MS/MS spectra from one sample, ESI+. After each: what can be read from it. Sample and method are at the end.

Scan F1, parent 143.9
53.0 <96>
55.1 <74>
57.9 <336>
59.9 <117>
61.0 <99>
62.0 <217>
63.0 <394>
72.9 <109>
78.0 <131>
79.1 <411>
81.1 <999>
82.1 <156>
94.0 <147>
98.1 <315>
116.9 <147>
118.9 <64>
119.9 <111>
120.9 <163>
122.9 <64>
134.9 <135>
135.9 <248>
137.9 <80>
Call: Likely inorganic or metal-containing ion. A better scan would help confirm this. It comes off at 454 s.

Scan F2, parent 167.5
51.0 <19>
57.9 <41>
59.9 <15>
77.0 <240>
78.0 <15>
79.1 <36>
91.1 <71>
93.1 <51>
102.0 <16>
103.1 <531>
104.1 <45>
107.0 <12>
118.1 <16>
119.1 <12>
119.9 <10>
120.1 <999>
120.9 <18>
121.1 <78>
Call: Likely inorganic or metal-containing ion. A better scan would help confirm this. It comes off at 455 s.

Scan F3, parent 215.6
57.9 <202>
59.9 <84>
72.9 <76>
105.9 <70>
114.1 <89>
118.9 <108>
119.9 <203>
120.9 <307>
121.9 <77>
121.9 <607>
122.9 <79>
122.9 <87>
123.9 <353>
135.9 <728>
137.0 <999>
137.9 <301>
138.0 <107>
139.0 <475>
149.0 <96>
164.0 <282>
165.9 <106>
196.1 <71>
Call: Likely inorganic or metal-containing ion. A better scan would help confirm this. It comes off at 455 s.

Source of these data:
Source: Brachypodium distachyon
Acquired on: TripleTOF 6600
Preparation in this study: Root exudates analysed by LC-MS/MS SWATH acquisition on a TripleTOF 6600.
Material: root exudate
Method: LC-MS/MS SWATH, TripleTOF 6600
Title: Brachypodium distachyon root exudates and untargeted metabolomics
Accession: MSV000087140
